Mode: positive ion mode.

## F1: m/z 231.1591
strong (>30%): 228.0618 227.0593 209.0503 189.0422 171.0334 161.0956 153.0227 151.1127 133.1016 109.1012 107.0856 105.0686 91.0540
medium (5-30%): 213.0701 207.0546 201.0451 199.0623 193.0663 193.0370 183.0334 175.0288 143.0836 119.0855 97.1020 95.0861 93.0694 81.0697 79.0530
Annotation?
Low-mass fragments fit 97.1020 C7H13+. No formula scored well. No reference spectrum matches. RT = 3.5 min

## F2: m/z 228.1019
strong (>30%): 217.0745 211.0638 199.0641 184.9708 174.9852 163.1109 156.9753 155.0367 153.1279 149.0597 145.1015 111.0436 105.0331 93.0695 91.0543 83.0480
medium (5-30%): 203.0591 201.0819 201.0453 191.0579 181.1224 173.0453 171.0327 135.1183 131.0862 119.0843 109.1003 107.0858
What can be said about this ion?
Low-mass fragments fit 135.1183 C10H15+. No formula scored well. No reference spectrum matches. RT = 3.8 min

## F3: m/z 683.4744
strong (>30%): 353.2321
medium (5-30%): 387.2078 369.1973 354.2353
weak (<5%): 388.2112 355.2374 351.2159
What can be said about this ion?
Ion formula probably C36H68NaO10+. (p = 0.52). RT = 4.7 min

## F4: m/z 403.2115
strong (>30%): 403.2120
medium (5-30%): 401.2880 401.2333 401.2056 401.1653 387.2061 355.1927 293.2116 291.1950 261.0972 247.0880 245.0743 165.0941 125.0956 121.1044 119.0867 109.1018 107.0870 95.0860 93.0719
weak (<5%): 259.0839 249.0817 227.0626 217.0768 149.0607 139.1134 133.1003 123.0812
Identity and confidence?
Low-mass fragments fit 109.1018 C8H13+, 107.0870 C8H11+, 93.0719 C7H9+. No formula scored well. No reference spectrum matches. RT = 5.0 min

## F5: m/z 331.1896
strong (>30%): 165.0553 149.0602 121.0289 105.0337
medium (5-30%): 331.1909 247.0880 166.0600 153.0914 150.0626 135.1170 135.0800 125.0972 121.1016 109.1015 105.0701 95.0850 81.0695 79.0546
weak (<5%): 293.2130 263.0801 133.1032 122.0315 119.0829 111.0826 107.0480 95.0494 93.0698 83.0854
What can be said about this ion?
Candidate ion formulas, none certain: C20H27O4+ (score 0.44, explains 85%). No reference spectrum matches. RT = 5.1 min

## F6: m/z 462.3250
strong (>30%): 290.2138 [C18H28NO2+ loss of C9H16O3]
medium (5-30%): 291.2155 272.2025 [C18H26NO+ loss of C9H18O4]
weak (<5%): 462.3223 [C27H44NO5+ (precursor)] 459.2745 459.2374
Identity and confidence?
Ion formula probably C27H44NO5+. (p = 0.60). RT = 5.2 min

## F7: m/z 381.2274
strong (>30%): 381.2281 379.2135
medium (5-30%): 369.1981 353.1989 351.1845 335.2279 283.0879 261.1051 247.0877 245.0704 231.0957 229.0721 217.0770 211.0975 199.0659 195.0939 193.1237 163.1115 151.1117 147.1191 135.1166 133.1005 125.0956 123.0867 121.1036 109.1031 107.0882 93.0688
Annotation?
Mass differences fit C2H4 to 353.1989. Low-mass fragments fit 109.1031 C8H13+. No formula scored well. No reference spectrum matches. RT = 5.3 min

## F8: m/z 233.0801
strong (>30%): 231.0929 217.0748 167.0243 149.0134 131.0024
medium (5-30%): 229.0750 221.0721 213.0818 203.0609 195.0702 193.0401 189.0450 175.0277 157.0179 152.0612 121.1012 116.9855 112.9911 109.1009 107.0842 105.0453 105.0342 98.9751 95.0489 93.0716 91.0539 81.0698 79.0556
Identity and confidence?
Ion formula probably C11H14NaO4+. Another ion of the same compound would help confirm this. Some main peaks are unassigned, so the spectrum may be mixed. RT = 5.5 min

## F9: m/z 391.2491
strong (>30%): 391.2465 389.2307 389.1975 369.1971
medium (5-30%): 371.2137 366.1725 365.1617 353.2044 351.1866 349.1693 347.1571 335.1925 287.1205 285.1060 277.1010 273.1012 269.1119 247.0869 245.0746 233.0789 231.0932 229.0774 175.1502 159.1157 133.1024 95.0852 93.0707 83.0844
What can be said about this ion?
Low-mass fragments fit 93.0707 C7H9+, 83.0844 C6H11+. No formula scored well. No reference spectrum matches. RT = 5.9 min

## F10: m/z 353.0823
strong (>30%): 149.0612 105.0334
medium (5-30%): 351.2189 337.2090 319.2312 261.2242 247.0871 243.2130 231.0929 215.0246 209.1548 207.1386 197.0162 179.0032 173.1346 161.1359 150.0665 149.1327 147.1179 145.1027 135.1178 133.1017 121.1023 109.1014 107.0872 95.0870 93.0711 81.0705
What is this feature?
Low-mass fragments fit 135.1178 C10H15+, 121.1023 C9H13+, 107.0872 C8H11+, 95.0870 C7H11+, 93.0711 C7H9+, 81.0705 C6H9+. No formula scored well. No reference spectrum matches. RT = 6.1 min

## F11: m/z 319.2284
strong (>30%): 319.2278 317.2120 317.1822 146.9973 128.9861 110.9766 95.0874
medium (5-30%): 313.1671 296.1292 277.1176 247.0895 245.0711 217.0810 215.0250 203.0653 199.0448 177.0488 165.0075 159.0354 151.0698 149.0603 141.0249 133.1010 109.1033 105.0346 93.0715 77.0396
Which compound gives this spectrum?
Low-mass fragments fit 95.0874 C7H11+, 93.0715 C7H9+. No formula scored well. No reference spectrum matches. RT = 6.5 min

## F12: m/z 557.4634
strong (>30%): 557.4641
medium (5-30%): 539.4532 522.4438 521.4430 317.2520 303.2372 201.1654 [C15H21+] 175.1499 [C13H19+] 161.1345 [C12H17+] 119.0865 [C9H11+] 95.0863 [C7H11+]
weak (<5%): 555.3916 540.4604 415.3611 [C28H47O2+ loss of C8H14O2] 401.3468 387.3283 [C26H43O2+ loss of C10H18O2] 331.2667 [C22H35O2+] 289.2194 [C19H29O2+] 279.2345 [C18H31O2+] 187.1498 [C14H19+] 173.1347 [C13H17+] 159.1186 [C12H15+] 149.1324 [C11H17+] 147.1176 [C11H15+] 145.1021 [C11H13+] 133.1030 [C10H13+] 109.1016 [C8H13+] 105.0700 [C8H9+]
Annotation?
Ion formula probably C36H61O4+. (p = 0.89). RT = 6.5 min

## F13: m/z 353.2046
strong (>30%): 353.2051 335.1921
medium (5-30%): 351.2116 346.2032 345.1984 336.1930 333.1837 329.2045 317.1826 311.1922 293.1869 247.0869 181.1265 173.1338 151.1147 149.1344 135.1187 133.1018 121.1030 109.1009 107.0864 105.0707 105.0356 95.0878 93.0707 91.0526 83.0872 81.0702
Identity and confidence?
Mass differences fit H2O to 335.1921, 2 H2O to 317.1826, C2H2O to 311.1922. Low-mass fragments fit 149.1344 C11H17+, 135.1187 C10H15+, 121.1030 C9H13+, 107.0864 C8H11+, 93.0707 C7H9+, 83.0872 C6H11+. No formula scored well. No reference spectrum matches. RT = 6.6 min

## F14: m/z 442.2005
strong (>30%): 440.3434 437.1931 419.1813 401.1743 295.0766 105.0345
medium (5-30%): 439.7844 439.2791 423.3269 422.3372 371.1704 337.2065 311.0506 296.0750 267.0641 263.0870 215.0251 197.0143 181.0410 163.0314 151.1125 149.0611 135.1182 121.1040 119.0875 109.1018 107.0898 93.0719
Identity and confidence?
Low-mass fragments fit 135.1182 C10H15+. No formula scored well. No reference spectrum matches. RT = 6.7 min

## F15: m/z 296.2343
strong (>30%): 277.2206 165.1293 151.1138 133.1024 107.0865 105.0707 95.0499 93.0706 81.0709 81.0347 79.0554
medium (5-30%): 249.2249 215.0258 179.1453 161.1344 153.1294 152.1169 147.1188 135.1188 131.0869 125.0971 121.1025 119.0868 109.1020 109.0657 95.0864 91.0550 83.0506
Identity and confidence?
A weak lead: FA 18:3;O, C18H30O3, [M+H]+. What was isolated is the M+1 isotope of that ion. (p = 0.58). RT = 6.7 min

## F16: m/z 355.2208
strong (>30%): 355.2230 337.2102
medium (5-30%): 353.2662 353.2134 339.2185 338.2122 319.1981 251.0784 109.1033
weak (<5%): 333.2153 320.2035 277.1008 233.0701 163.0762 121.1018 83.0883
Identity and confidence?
Mass differences fit H2O to 337.2102, 2 H2O to 319.1981. No formula scored well. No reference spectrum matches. RT = 6.8 min

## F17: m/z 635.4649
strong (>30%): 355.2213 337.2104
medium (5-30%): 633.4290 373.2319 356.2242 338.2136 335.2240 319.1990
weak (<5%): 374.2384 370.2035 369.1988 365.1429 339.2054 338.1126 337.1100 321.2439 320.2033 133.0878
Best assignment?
Candidate ion formulas, none certain: C36H63N2O7+ (score 0.61, explains 85%). If right, neutral C36H62N2O7, [M+H]+. If C36H63N2O7+: fragment formulas: 373.2319 C18H33N2O6+, 355.2213 C18H31N2O5+, 337.2104 C18H29N2O4+, 335.2240 C20H31O4+. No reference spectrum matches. RT = 6.8 min

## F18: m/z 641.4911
strong (>30%): 177.1138 [C8H17O4+] 133.0871 [C6H13O3+] 89.0606 [C4H9O2+]
medium (5-30%): 638.4222 592.3895 575.4199 [C31H59O9+ loss of C2H10O2] 459.2834 [C20H43O11+ loss of C13H26] 428.2804 406.2637 384.7502 384.2509 362.7378 362.2361 340.7250 340.2236 318.2102 221.1419 183.2122 [C13H27+] 127.1493 [C9H19+] 117.0916 [C6H13O2+] 113.1333 [C8H17+] 99.1182 [C7H15+] 85.1023 [C6H13+] 71.0865 [C5H11+]
weak (<5%): 271.2655 [C17H35O2+] 141.1667 134.0916 87.0446 [C4H7O2+]
What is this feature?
Ion formula probably C33H69O11+. Another ion of the same compound would help confirm this. (p = 0.53). RT = 7.4 min

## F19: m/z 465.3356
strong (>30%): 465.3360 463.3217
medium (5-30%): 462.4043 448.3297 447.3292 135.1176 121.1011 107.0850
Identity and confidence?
Candidate ion formulas, none certain: C31H45O3+ (score 0.53, explains 89%); C24H50O6P+ (score 0.40, explains 89%). If right, neutral C31H44O3, [M+H]+. If C31H45O3+: assigned ions: 447.3292 C31H43O2+, 135.1176 C10H15+, 121.1011 C9H13+, 107.0850 C8H11+. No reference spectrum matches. RT = 8.7 min

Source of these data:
Organism: Homo sapiens
Mass spectrometer: impact
Material: Stool
Method: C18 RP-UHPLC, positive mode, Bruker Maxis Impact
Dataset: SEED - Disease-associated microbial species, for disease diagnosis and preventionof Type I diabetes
